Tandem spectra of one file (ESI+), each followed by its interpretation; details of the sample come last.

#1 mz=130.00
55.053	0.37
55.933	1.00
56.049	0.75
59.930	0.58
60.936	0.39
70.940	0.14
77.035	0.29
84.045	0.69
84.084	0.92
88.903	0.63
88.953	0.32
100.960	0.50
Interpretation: Likely inorganic or metal-containing ion. A better scan would help confirm this. Estimated probability 0.78. Elutes at 4.7 min.

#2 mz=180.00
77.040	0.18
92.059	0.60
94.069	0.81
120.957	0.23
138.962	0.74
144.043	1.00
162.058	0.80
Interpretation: Likely inorganic or metal-containing ion. A better scan would help confirm this. Estimated probability 0.78. Elutes at 4.7 min.

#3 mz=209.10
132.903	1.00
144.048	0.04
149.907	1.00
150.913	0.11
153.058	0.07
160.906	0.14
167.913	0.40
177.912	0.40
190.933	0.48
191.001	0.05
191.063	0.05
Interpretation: Likely inorganic or metal-containing ion. Estimated probability 0.80. Elutes at 4.7 min.

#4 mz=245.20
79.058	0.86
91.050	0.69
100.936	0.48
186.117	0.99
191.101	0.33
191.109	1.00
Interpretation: Likely inorganic or metal-containing ion. A better scan would help confirm this. Estimated probability 0.78. Elutes at 4.7 min.

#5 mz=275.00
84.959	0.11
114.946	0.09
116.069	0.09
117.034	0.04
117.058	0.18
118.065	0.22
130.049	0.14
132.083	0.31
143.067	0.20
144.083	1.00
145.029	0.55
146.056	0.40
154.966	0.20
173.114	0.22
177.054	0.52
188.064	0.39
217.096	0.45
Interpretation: Likely inorganic or metal-containing ion. A better scan would help confirm this. Estimated probability 0.78. Elutes at 4.7 min.

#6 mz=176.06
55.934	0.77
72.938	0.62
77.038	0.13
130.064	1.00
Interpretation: Likely inorganic or metal-containing ion. A better scan would help confirm this. Estimated probability 0.78. Elutes at 4.8 min.

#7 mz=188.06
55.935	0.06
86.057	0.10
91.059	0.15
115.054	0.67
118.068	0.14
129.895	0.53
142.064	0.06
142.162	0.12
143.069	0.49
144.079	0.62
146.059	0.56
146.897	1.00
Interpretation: Likely inorganic or metal-containing ion. A better scan would help confirm this. Estimated probability 0.78. Elutes at 4.8 min.

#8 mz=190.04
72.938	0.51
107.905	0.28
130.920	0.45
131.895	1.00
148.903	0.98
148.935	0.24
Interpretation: Likely inorganic or metal-containing ion. Estimated probability 0.80. Elutes at 4.8 min.

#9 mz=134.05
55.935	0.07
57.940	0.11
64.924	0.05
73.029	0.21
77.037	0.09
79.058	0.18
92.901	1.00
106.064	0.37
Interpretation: Likely inorganic or metal-containing ion. A better scan would help confirm this. Estimated probability 0.78. Elutes at 4.8 min.

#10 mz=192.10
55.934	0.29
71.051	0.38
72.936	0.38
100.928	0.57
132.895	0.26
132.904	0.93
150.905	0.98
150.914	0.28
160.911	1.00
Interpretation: Likely inorganic or metal-containing ion. A better scan would help confirm this. Estimated probability 0.78. Elutes at 4.8 min.

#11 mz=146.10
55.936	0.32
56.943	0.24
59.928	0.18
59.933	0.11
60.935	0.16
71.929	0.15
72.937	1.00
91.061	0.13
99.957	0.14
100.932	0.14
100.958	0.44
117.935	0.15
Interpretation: Likely inorganic or metal-containing ion. Estimated probability 0.80. Elutes at 4.8 min.

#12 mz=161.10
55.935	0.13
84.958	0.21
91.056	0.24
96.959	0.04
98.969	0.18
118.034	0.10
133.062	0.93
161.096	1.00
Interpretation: Likely inorganic or metal-containing ion. A better scan would help confirm this. Estimated probability 0.78. Elutes at 4.8 min.

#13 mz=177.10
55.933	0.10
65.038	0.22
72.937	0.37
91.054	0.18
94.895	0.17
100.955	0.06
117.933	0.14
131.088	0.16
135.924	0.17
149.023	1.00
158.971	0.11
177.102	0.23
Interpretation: By mass alone: 65.038 C5H5+. Elutes at 4.8 min.

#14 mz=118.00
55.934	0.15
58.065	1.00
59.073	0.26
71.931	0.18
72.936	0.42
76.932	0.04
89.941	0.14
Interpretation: Likely inorganic or metal-containing ion. Estimated probability 0.80. Elutes at 4.8 min.

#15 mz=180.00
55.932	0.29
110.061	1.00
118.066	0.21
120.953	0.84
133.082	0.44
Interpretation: Likely inorganic or metal-containing ion. A better scan would help confirm this. Estimated probability 0.78. Elutes at 4.8 min.

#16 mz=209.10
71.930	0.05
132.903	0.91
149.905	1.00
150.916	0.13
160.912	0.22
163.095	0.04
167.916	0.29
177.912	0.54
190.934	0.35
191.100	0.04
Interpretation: Likely inorganic or metal-containing ion. Estimated probability 0.80. Elutes at 4.8 min.

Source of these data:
Source: Mus musculus
Mass spectrometer: ABI Sciex 5600 TripleTOF
Study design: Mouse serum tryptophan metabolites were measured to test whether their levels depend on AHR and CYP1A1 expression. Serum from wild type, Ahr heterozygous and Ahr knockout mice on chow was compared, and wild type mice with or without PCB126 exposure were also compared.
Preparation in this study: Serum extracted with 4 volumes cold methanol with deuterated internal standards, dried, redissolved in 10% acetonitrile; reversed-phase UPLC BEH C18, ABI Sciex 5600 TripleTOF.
This injection: treatment: none (chow diet); genotype: Ahr knockout (Ahr-/-); material: serum; chromatography: Reversed phase; ACQUITY UPLC BEH C18 (100 x 2.1mm,1.7um)
Study: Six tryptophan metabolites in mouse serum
